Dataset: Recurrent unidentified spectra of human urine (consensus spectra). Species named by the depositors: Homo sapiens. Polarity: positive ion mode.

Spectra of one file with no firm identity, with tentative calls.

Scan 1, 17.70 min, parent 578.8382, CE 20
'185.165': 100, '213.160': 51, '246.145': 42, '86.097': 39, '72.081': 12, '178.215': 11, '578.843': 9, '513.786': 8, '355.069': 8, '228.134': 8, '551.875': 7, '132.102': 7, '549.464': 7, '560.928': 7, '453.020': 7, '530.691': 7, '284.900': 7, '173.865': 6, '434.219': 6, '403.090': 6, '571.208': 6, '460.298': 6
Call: Low-mass fragments fit 132.102 C6H14NO2+, 86.097 C5H12N+, 72.081 C4H10N+. Commonly read as 86.097 (leucine or isoleucine immonium), though other structures fit.

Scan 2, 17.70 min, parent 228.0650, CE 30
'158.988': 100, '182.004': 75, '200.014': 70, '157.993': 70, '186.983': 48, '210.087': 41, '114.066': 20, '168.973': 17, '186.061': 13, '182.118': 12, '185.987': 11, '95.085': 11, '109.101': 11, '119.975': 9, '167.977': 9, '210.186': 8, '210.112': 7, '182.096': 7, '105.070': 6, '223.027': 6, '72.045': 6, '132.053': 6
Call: Low-mass fragments fit 114.066 C4H8N3O+, 72.045 C3H6NO+.

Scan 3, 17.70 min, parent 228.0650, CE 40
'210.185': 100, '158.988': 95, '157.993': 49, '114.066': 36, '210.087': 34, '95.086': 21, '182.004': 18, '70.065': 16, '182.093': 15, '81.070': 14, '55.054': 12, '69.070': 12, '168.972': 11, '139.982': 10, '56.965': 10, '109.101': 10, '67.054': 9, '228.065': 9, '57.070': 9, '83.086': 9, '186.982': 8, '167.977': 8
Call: Low-mass fragments fit 114.066 C4H8N3O+, 81.070 C6H9+, 70.065 C4H8N+, 69.070 C5H9+, 67.054 C5H7+, 57.070 C4H9+, 55.054 C4H7+. Commonly read as 70.065 (proline immonium), though other structures fit.

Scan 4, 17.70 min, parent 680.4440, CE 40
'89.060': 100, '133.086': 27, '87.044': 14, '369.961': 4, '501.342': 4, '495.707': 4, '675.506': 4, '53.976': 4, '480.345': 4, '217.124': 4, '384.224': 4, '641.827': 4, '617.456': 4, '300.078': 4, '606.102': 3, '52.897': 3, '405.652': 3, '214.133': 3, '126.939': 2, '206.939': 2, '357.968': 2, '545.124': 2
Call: Low-mass fragments fit 133.086 C6H13O3+, 89.060 C4H9O2+, 87.044 C4H7O2+. Commonly read as 133.086 (polyethylene glycol unit), 89.060 (polyethylene glycol unit), though other structures fit.

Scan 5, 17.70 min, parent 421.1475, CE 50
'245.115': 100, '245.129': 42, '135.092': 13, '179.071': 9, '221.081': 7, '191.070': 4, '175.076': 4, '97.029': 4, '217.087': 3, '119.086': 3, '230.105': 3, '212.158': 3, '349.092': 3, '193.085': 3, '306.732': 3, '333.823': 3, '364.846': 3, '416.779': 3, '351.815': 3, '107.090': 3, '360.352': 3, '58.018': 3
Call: Ion formula probably C19H26NaO9+.
Assigned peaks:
175.076: C11H11O2+
179.071: C10H11O3+
191.070: C11H11O3+
221.081: C12H13O4+
245.115: C13H18NaO3+ (C6H8O6 lost)

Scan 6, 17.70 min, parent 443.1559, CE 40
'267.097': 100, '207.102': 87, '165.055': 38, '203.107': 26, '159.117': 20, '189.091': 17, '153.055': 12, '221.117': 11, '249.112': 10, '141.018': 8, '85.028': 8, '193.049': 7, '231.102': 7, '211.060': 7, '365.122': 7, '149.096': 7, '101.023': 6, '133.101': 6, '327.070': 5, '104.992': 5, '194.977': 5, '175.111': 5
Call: Ion formula C20H27O11+; adduct and structure open.
Assigned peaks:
85.028: C4H5O2+
101.023: C4H5O3+
133.101: C10H13+
141.018: C6H5O4+
149.096: C10H13O+
153.055: C8H9O3+
159.117: C12H15+
165.055: C9H9O3+
175.111: C12H15O+
189.091: C12H13O2+
193.049: C10H9O4+
194.977: C4H3O9+
203.107: C13H15O2+
207.102: C12H15O3+
211.060: C10H11O5+
221.117: C13H17O3+
231.102: C14H15O3+
249.112: C14H17O4+ (C6H10O7 lost)

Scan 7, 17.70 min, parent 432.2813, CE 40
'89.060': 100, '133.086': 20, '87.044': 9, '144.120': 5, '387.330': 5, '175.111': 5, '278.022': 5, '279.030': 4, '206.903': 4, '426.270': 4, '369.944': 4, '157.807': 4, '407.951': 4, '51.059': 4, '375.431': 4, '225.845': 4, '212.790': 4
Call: Ion formula probably C18H42NO10+. A better scan would help confirm this.
Assigned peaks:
87.044: C4H7O2+
89.060: C4H9O2+
133.086: C6H13O3+
175.111: C12H15O+

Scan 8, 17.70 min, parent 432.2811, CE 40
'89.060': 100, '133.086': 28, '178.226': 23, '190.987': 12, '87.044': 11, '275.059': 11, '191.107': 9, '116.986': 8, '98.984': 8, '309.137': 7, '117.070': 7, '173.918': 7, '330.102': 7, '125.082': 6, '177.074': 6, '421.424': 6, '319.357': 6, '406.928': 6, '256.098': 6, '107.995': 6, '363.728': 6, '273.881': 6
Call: Ion formula probably C18H42NO10+. A better scan would help confirm this.
Assigned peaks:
87.044: C4H7O2+
89.060: C4H9O2+
117.070: C9H9+
133.086: C6H13O3+
191.107: C12H15O2+

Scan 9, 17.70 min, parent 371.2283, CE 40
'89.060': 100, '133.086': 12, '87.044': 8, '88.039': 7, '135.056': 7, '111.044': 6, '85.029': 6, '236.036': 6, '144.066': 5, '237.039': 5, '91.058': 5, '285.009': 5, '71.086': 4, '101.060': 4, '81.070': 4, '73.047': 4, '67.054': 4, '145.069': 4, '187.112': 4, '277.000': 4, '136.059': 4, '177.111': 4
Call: Ion formula probably C16H35O9+.
Assigned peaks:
71.086: C5H11+
81.070: C6H9+
85.029: C4H5O2+
87.044: C4H7O2+
89.060: C4H9O2+
101.060: C5H9O2+
111.044: C6H7O2+
133.086: C6H13O3+

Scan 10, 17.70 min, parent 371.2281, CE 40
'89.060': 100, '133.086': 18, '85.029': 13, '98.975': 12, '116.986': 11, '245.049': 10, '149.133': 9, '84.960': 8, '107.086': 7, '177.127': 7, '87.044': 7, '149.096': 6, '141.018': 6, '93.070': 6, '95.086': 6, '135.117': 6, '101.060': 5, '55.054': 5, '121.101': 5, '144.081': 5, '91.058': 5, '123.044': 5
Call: Ion formula probably C16H35O9+.
Assigned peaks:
55.054: C4H7+
85.029: C4H5O2+
87.044: C4H7O2+
89.060: C4H9O2+
93.070: C7H9+
95.086: C7H11+
101.060: C5H9O2+
107.086: C8H11+
121.101: C9H13+
123.044: C7H7O2+
133.086: C6H13O3+
135.117: C10H15+
141.018: C6H5O4+
149.096: C10H13O+
149.133: C11H17+
177.127: C12H17O+ (C4H18O8 lost)

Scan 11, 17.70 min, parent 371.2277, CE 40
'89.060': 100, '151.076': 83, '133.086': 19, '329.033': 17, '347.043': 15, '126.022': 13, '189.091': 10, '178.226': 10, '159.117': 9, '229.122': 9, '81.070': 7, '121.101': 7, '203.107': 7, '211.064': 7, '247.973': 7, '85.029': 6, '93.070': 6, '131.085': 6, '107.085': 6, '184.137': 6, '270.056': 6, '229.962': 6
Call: Likely Octaethylene glycol, OCCOCCOCCOCCOCCOCCOCCOCCO or a close isomer (C16H34O9, [M+H]+). A better scan would help confirm this.
Structure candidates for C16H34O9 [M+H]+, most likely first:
Octaethylene glycol, OCCOCCOCCOCCOCCOCCOCCOCCO, p=0.28
not listed, p=0.72
Assigned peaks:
81.070: C6H9+
85.029: C4H5O2+
89.060: C4H9O2+
93.070: C7H9+
107.085: C8H11+
121.101: C9H13+
131.085: C10H11+
133.086: C6H13O3+
151.076: C9H11O2+
159.117: C12H15+
189.091: C12H13O2+ (C4H22O7 lost)
203.107: C13H15O2+ (C3H20O7 lost)

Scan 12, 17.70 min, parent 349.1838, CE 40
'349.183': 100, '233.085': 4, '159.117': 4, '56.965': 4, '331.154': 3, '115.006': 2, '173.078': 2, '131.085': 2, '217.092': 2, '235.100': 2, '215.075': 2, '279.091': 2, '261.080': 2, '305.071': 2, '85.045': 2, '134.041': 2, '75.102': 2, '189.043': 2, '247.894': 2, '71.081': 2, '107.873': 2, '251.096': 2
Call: Ion formula C14H30NaO8+; adduct and structure open. Another ion of the same compound would help confirm this.

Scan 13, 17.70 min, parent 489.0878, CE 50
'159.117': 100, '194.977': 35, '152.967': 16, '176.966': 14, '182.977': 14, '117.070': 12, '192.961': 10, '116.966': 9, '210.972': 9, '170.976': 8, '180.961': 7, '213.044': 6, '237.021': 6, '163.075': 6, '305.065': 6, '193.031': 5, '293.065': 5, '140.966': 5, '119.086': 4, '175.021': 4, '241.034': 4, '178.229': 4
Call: Low-mass fragments fit 159.117 C12H15+, 117.070 C9H9+.

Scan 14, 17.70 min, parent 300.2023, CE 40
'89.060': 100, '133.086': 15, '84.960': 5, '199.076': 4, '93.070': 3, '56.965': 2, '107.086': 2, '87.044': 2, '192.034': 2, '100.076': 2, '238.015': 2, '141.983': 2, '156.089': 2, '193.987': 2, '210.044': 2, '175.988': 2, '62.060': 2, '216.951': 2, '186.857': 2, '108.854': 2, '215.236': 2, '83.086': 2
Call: [M+NH4]+ of C12H26O7, probably Hexaethylene glycol, OCCOCCOCCOCCOCCOCCO.
Structure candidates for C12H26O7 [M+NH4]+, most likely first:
Hexaethylene glycol, OCCOCCOCCOCCOCCOCCO, p=0.86
not listed, p=0.14
Assigned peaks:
89.060: C4H9O2+ from *CCOCCO
133.086: C6H13O3+ from *CCOCCOCCO

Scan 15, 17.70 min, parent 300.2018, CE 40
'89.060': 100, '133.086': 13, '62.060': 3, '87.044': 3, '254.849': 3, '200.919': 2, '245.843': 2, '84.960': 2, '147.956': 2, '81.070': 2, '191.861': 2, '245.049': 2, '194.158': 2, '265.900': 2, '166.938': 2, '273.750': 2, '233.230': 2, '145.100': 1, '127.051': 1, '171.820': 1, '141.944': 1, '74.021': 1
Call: Tentatively Hexaethylene glycol, OCCOCCOCCOCCOCCOCCO (C12H26O7, [M+NH4]+). A better scan would help confirm this.
Structure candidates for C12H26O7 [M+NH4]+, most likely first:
Hexaethylene glycol, OCCOCCOCCOCCOCCOCCO, p=0.52
not listed, p=0.48
Assigned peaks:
89.060: C4H9O2+
133.086: C6H13O3+ (C6H17NO4 lost)
